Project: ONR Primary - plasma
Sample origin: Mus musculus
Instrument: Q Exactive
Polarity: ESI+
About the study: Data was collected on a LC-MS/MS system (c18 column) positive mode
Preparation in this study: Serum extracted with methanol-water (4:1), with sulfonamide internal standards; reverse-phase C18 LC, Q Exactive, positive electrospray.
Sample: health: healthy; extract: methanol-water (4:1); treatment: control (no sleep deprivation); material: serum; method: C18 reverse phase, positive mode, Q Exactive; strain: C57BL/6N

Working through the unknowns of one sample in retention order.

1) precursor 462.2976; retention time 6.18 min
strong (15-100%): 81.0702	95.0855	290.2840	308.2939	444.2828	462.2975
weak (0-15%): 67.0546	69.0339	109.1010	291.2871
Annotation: Assigned ions: 308.2939 C20H38NO+, 290.2840 C20H36N+. Probably LPE O-18:3, C23H44NO6P, as [M+H]+.

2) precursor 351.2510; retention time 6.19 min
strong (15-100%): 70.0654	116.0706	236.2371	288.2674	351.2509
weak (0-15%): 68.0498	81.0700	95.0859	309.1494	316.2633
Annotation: Fragments with one fitting formula: 116.0706 C5H10NO2+, 81.0700 C6H9+, 70.0654 C4H8N+.

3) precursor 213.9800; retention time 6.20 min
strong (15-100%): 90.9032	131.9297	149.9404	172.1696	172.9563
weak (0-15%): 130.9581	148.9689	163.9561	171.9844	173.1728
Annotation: Likely inorganic or metal-containing ion. A better scan would help confirm this.

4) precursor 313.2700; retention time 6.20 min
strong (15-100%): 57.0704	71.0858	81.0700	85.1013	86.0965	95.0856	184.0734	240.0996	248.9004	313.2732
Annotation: Fragments with one fitting formula: 86.0965 C5H12N+, 71.0858 C5H11+, 57.0704 C4H9+.

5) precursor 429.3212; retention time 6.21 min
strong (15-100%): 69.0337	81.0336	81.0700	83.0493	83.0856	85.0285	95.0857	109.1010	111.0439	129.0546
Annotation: Fragment formulas: 129.0546 C6H9O3+, 95.0857 C7H11+, 83.0493 C5H7O+, 81.0700 C6H9+, 81.0336 C5H5O+, 69.0337 C4H5O+. [M+H]+ of C24H44O6; a weak lead is Sorbitan monooleate, CCCCCCCCC=CCCCCCCCC(=O)OCC(O)C1OCC(O)C1O or something close to it. Likely class: Fatty Acyls.
Possible structures for C24H44O6 [M+H]+ (probability): Sorbitan monooleate, CCCCCCCCC=CCCCCCCCC(=O)OCC(O)C1OCC(O)C1O: 0.38; CCCCCCCCC=CCCCCCCCC(=O)OC(CO)C1OCC(O)C1O: 0.05; none of these: 0.57

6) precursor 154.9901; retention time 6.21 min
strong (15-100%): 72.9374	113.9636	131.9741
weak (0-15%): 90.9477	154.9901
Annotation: Likely inorganic or metal-containing ion.

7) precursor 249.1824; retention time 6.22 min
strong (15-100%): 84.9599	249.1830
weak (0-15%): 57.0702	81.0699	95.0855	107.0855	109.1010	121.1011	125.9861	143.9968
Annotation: C14H26NaO2+; most likely C14H26O2 as [M+Na]+. No structure assigned. Another ion of the same compound would help confirm this.

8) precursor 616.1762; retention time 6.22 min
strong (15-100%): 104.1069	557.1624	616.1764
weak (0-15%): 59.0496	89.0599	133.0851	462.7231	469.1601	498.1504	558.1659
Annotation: Fragments with one fitting formula: 104.1069 C5H14NO+, 89.0599 C4H9O2+, 59.0496 C3H7O+. Tentative formulas, best first: C28H30N3O13+, score 0.20.
